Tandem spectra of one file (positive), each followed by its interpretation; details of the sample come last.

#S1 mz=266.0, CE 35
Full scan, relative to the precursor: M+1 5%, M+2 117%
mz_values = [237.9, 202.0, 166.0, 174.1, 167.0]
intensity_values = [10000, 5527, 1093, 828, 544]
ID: Likely inorganic or metal-containing ion. (p = 0.80). Retention time: 3393 s.

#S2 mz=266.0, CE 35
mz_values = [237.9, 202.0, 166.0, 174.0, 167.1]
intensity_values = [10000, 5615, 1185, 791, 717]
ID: Likely inorganic or metal-containing ion. This scan alone may not settle the call. (p = 0.78). Retention time: 3394 s.

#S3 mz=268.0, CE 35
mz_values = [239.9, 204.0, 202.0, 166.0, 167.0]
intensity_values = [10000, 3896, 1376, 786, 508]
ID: Likely inorganic or metal-containing ion. This scan alone may not settle the call. (p = 0.78). Retention time: 3389 s.

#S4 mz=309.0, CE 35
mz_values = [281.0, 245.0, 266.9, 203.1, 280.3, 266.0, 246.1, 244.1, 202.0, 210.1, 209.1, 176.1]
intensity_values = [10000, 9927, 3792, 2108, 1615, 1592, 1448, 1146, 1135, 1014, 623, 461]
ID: Likely siloxane background ion. This scan alone may not settle the call. (p = 0.93). Retention time: 3398 s.

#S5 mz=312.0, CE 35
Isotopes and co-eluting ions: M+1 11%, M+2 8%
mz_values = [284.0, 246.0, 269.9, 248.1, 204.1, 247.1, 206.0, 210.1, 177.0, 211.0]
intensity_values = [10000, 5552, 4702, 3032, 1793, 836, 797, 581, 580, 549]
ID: Likely inorganic or metal-containing ion. This scan alone may not settle the call. (p = 0.78). Retention time: 3390 s.

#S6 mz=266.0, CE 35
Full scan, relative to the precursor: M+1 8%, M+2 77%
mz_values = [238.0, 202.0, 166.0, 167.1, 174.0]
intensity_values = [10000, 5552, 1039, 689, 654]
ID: Likely inorganic or metal-containing ion. (p = 0.80). Retention time: 3386 s.

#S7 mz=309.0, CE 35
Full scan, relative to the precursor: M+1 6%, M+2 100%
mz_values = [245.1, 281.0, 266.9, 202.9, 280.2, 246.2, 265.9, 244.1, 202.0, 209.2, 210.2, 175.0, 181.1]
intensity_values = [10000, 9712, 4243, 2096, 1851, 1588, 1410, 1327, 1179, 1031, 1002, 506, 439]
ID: Likely siloxane background ion. This scan alone may not settle the call. (p = 0.93). Retention time: 3396 s.

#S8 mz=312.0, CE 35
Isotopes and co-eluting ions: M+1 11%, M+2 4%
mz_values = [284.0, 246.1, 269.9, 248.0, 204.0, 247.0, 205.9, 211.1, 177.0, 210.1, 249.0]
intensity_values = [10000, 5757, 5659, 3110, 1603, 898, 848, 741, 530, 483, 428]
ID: Likely inorganic or metal-containing ion. This scan alone may not settle the call. (p = 0.78). Retention time: 3398 s.

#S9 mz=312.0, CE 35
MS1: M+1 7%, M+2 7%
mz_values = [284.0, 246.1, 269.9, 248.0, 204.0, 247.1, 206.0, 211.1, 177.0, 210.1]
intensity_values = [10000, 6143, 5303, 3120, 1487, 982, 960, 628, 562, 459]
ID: Likely inorganic or metal-containing ion. This scan alone may not settle the call. (p = 0.78). Retention time: 3392 s.

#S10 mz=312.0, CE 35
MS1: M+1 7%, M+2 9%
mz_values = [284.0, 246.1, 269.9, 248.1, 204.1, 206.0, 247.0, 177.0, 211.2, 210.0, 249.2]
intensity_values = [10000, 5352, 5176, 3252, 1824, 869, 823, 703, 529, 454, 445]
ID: Likely inorganic or metal-containing ion. (p = 0.80). Retention time: 3389 s.

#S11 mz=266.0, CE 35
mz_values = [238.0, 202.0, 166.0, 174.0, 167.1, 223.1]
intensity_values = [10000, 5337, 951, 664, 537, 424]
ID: Likely inorganic or metal-containing ion. This scan alone may not settle the call. (p = 0.78). Retention time: 3388 s.

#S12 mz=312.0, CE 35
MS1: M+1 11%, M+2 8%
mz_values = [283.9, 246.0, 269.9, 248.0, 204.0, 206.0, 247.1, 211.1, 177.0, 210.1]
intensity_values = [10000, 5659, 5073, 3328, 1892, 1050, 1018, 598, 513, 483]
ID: Likely inorganic or metal-containing ion. This scan alone may not settle the call. (p = 0.78). Retention time: 3384 s.

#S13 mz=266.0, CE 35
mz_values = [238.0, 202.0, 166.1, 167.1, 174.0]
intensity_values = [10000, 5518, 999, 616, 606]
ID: Likely inorganic or metal-containing ion. This scan alone may not settle the call. (p = 0.78). Retention time: 3383 s.

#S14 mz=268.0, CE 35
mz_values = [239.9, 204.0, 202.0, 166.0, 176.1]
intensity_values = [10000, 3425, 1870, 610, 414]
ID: Likely inorganic or metal-containing ion. (p = 0.80). Retention time: 3383 s.

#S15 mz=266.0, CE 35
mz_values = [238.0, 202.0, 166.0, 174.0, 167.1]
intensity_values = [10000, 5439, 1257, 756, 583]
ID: Likely inorganic or metal-containing ion. This scan alone may not settle the call. (p = 0.78). Retention time: 3385 s.

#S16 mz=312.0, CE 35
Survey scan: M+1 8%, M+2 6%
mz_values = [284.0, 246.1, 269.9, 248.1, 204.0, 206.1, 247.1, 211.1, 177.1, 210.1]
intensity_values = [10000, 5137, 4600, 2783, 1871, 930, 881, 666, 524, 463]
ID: Likely inorganic or metal-containing ion. This scan alone may not settle the call. (p = 0.78). Retention time: 3386 s.

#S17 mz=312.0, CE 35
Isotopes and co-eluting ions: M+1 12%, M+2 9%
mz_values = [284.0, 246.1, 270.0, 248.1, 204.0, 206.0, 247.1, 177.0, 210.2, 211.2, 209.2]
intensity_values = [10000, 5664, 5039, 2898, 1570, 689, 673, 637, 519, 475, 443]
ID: Likely inorganic or metal-containing ion. This scan alone may not settle the call. (p = 0.78). Retention time: 3387 s.

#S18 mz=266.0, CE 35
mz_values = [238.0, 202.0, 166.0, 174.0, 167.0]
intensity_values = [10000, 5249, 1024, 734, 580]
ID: Likely inorganic or metal-containing ion. This scan alone may not settle the call. (p = 0.78). Retention time: 3396 s.

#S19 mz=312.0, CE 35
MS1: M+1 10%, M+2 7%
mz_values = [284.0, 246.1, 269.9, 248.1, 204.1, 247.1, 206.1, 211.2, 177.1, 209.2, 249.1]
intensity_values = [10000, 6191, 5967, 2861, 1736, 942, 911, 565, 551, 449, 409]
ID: Likely inorganic or metal-containing ion. This scan alone may not settle the call. (p = 0.78). Retention time: 3397 s.

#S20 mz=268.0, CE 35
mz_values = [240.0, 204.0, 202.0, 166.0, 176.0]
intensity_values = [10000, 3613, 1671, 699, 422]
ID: Likely inorganic or metal-containing ion. This scan alone may not settle the call. (p = 0.78). Retention time: 3397 s.

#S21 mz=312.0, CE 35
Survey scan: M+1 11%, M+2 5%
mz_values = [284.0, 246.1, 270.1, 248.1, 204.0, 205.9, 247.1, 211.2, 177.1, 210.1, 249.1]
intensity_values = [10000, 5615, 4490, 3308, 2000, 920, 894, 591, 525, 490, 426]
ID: Likely inorganic or metal-containing ion. This scan alone may not settle the call. (p = 0.78). Retention time: 3395 s.

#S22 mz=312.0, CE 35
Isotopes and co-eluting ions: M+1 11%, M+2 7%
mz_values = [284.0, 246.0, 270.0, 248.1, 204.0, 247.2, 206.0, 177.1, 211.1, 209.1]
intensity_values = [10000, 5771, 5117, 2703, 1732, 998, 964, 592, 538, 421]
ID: Likely inorganic or metal-containing ion. This scan alone may not settle the call. (p = 0.78). Retention time: 3394 s.

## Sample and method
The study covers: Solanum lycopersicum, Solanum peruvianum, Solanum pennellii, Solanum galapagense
Instrument: LTQ-FT (Thermo Fisher Scientific)
Sample: cultivar: LA0372; organism: Solanum peruvianum; tissue: fruit
Study: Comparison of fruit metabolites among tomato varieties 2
